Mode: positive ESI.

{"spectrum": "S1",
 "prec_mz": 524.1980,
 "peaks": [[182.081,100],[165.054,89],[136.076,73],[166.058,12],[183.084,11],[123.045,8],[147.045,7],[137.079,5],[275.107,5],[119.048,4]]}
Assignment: By mass alone: 136.076 C8H10NO+, 123.045 C7H7O2+. Formula: undetermined. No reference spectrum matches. Retention 0.4 min.

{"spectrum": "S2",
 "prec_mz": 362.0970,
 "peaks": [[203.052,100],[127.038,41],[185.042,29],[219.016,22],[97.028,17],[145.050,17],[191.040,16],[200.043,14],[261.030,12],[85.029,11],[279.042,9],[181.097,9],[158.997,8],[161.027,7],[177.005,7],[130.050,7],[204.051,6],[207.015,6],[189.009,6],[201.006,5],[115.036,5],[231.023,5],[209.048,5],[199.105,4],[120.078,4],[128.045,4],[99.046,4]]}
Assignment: Losses from the precursor: C6H10O5 to 200.043. By mass alone: 145.050 C7H5N4+, 130.050 C5H8NO3+. Formula: undetermined. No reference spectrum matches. Retention 0.5 min.

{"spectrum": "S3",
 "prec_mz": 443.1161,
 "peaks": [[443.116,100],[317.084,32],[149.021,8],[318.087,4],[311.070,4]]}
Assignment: [M+Na]+ of C17H24O12; probably Cc1occc(=O)c1OC1OC(COC2OCC(O)(CO)C2O)C(O)C(O)C1O or a near isomer. Retention 0.7 min.
Peak assignments: 149.021 C6H6NaO3+; 317.084 C11H18NaO9+; 443.116 precursor
Chance of each structure for C17H24O12 [M+Na]+: Cc1occc(=O)c1OC1OC(COC2OCC(O)(CO)C2O)C(O)C(O)C1O (0.13); Cc1occc(=O)c1OC1OC(COC2OCC(O)C(O)C2O)C(O)C(O)C1O (0.12); something else (0.75)

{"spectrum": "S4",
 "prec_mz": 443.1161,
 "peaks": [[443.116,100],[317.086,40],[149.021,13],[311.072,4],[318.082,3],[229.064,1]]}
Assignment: [M+Na]+ of C17H24O12; probably Cc1occc(=O)c1OC1OC(COC2OCC(O)(CO)C2O)C(O)C(O)C1O or a near isomer. Retention 0.7 min.
Peak assignments: 149.021 C6H6NaO3+; 311.072 C12H16NaO8+; 317.086 C13H17O9+; 443.116 precursor
Chance of each structure for C17H24O12 [M+Na]+: Cc1occc(=O)c1OC1OC(COC2OCC(O)(CO)C2O)C(O)C(O)C1O (0.13); Cc1occc(=O)c1OC1OC(COC2OCC(O)C(O)C2O)C(O)C(O)C1O (0.12); something else (0.75)

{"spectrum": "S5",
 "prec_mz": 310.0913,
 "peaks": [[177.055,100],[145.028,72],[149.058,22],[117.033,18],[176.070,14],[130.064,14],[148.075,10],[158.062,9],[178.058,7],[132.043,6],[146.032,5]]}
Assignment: Tentatively Feruloylaspartic acid, COc1cc(C=CC(=O)NC(CC(=O)O)C(=O)O)ccc1O (C14H15NO7, [M+H]+). Retention 3.1 min.
Peak assignments: 117.033 C8H5O+; 130.064 C9H8N+; 145.028 C9H5O2+; 148.075 C9H10NO+; 176.070 C10H10NO2+; 177.055 C10H9O3+
Chance of each structure for C14H15NO7 [M+H]+: Feruloylaspartic acid, COc1cc(C=CC(=O)NC(CC(=O)O)C(=O)O)ccc1O (0.66); COc1cc(C=CC(=O)OCC=CCO[N+](=O)[O-])ccc1O (0.07); something else (0.27)

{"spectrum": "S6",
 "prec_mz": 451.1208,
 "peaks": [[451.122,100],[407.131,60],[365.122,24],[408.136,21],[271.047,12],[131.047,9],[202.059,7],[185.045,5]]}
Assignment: Ion C19H24NaO11+, likely [M+Na]+ of C19H24O11; structure open. Retention 3.3 min.
Peak assignments: 131.047 C7H8NaO+; 365.122 C18H21O8+ loss of CH3NaO3; 407.131 C18H24NaO9+ loss of CO2; 451.122 precursor
Chance of each structure for C19H24O11 [M+Na]+: COc1cc(C=CCO)ccc1OC1OC(COC(=O)CC(=O)O)C(O)C(O)C1O (in silico) (0.19); something else (0.81)

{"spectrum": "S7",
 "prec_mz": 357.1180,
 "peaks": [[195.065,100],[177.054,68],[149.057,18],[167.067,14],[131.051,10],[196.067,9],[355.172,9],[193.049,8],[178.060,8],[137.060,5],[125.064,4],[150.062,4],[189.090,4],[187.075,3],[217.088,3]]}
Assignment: Ion C16H21O9+, likely [M+H]+ of C16H20O9; structure open. Class: Cinnamic acids and derivatives. This scan alone may not settle the call. Retention 3.3 min.
Peak assignments: 137.060 C8H9O2+; 177.054 C10H9O3+; 193.049 C10H9O4+; 195.065 C10H11O4+
Chance of each structure for C16H20O9 [M+H]+: Feruloyl Hexoside, COc1cc(C=CC(=O)OC2OC(CO)C(O)C(O)C2O)ccc1O (0.18); HY-N2723, COc1cc(C=CC(=O)OCC2OC(O)C(O)C(O)C2O)ccc1O (0.07); something else (0.75)

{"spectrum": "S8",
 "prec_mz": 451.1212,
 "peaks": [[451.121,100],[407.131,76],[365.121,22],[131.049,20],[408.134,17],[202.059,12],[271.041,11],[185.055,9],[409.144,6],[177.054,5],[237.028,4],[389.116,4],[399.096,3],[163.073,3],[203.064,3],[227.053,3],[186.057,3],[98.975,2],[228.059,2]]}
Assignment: Ion C19H24NaO11+, likely [M+Na]+ of C19H24O11; structure open. Retention 3.4 min.
Peak assignments: 131.049 C9H7O+; 163.073 C8H12NaO2+; 177.054 C10H9O3+; 202.059 C10H11NaO3+•; 227.053 C8H12NaO6+; 271.041 C9H12NaO8+; 407.131 C18H24NaO9+ loss of CO2; 451.121 precursor
Chance of each structure for C19H24O11 [M+Na]+: COc1cc(C=CCO)ccc1OC1OC(COC(=O)CC(=O)O)C(O)C(O)C1O (in silico) (0.19); something else (0.81)

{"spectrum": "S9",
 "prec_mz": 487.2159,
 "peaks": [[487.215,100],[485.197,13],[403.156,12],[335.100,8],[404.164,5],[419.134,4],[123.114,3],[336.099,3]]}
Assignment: Composition C21H36NaO11+; not identified further. This scan alone may not settle the call. Retention 3.7 min.

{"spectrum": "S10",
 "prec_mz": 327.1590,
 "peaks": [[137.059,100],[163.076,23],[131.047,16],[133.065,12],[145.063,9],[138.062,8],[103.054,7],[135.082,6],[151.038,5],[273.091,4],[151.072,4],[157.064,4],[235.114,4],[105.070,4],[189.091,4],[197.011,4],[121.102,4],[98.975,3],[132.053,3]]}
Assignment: By mass alone: 103.054 C8H7+. Formula: undetermined. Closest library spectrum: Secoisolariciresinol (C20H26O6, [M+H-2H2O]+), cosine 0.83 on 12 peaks; too weak to name it. Retention 3.7 min.

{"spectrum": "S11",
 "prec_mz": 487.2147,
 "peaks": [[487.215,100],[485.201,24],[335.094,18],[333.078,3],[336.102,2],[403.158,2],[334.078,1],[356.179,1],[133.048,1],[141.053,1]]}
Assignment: Ion C21H36NaO11+, likely [M+Na]+ of C21H36O11; structure open. Retention 3.7 min.

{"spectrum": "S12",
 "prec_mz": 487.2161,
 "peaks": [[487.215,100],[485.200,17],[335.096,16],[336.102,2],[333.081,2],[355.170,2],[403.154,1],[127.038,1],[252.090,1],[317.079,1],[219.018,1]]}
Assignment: Ion C21H36NaO11+, likely [M+Na]+ of C21H36O11; structure open. Retention 3.7 min.
Peak assignments: 127.038 C6H7O3+; 333.081 C13H17O10+; 355.170 C16H28NaO7+; 487.215 precursor

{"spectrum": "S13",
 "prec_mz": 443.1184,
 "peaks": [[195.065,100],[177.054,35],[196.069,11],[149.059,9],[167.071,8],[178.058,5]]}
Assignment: Ion C19H23O12+, likely [M+H]+ of C19H22O12; structure open. Retention 3.9 min.
Peak assignments: 149.059 C9H9O2+; 167.071 C9H11O3+; 177.054 C10H9O3+; 195.065 C10H11O4+
Chance of each structure for C19H22O12 [M+H]+: C=CC1C2=CCOC(=O)C2=COC1OC1OC(COC(=O)CC(=O)O)C(O)C(O)C1O (in silico) (0.20); something else (0.80)

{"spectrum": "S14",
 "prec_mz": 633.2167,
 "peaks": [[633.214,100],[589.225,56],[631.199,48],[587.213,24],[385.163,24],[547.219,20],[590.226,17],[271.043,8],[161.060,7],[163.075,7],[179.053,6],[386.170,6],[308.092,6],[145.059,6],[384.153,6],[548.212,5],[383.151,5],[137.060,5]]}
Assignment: Composition C29H38NaO14+; not identified further. This scan alone may not settle the call. Retention 3.9 min.

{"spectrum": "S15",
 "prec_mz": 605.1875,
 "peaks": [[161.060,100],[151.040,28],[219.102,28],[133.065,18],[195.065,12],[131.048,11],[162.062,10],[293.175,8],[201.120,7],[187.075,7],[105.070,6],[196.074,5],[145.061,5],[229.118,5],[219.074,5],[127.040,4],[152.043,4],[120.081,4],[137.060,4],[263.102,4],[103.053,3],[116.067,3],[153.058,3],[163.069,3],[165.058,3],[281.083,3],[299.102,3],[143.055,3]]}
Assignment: Tentative composition C29H33O14+. Retention 3.9 min.
Peak assignments: 105.070 C8H9+; 131.048 C9H7O+; 133.065 C9H9O+; 137.060 C8H9O2+; 151.040 C8H7O3+; 161.060 C10H9O2+; 187.075 C12H11O2+; 195.065 C10H11O4+; 219.102 C13H15O3+; 293.175 C17H25O4+

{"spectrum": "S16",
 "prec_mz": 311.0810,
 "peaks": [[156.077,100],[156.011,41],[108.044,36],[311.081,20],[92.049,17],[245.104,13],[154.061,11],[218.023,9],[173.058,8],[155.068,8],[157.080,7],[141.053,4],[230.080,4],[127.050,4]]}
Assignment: Likely Sulfadimethoxine, COc1cc(NS(=O)(=O)c2ccc(N)cc2)nc(OC)n1 (C12H14N4O4S, [M+H]+). Class: Benzene and substituted derivatives. Retention 4.3 min.
Peak assignments: 92.049 C6H6N+ (piece *c1ccc(N)cc1); 108.044 C6H6NO+; 127.050 C5H7N2O2+; 154.061 C6H8N3O2+ (piece *Nc1cc(OC)nc(OC)n1); 156.011 C6H6NO2S+ (piece *S(=O)(=O)c1ccc(N)cc1); 156.077 C6H10N3O2+ (piece *Nc1cc(OC)nc(OC)n1); 218.023 C6H8N3O4S+ (piece *S(=O)(=O)Nc1cc(OC)nc(OC)n1); 245.104 C12H13N4O2+ loss of H2O2S; 311.081 precursor
Chance of each structure for C12H14N4O4S [M+H]+: Sulfadimethoxine, COc1cc(NS(=O)(=O)c2ccc(N)cc2)nc(OC)n1 (0.79); sulphamoprine, COc1cc(OC)nc(NS(=O)(=O)c2ccc(N)cc2)n1 (0.09); Sulfadoxine, COc1ncnc(NS(=O)(=O)c2ccc(N)cc2)c1OC (0.05); something else (0.07)

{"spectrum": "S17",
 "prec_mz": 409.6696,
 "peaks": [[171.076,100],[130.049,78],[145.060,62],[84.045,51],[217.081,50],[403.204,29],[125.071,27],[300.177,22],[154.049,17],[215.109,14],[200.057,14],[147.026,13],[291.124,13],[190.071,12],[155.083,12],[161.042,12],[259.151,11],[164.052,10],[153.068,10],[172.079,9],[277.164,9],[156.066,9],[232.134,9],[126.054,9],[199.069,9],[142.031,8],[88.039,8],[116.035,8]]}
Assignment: By mass alone: 171.076 C7H11N2O3+, 145.060 C5H9N2O3+, 130.049 C5H8NO3+, 125.071 C6H9N2O+, 88.039 C3H6NO2+, 84.045 C4H6NO+. Formula: undetermined. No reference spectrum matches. Retention 4.7 min.

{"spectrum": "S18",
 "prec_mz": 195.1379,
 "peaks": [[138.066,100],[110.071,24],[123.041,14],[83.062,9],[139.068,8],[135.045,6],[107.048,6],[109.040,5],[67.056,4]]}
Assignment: Composition C12H19O2+; not identified further. This scan alone may not settle the call. Some main peaks are unassigned, so the spectrum may be mixed. Retention 5.2 min.

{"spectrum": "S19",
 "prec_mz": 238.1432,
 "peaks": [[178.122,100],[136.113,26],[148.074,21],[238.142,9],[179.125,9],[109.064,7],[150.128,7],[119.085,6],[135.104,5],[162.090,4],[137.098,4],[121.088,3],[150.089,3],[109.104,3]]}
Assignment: Ion C13H20NO3+, likely [M+H]+ of C13H19NO3; structure open. This scan alone may not settle the call. Retention 5.5 min.
Peak assignments: 109.064 C7H9O+; 119.085 C9H11+; 148.074 C9H10NO+ loss of C4H10O2; 150.128 C10H16N+ loss of C3H4O3; 178.122 C11H16NO+ loss of C2H4O2; 238.142 precursor

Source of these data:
Source given for the study: food metagenome
MS platform: maXis
Preparation in this study: Standard ethanol extraction of liquid foods; C18 reversed-phase UHPLC on a Bruker maXis Impact, positive polarity data-dependent MS/MS.
Run details: material: Carrot_juice; extract: ethanol; method: C18 RP-UHPLC, positive mode, maXis Impact
Dataset: GFOP - Food - Plate8 normalLQ
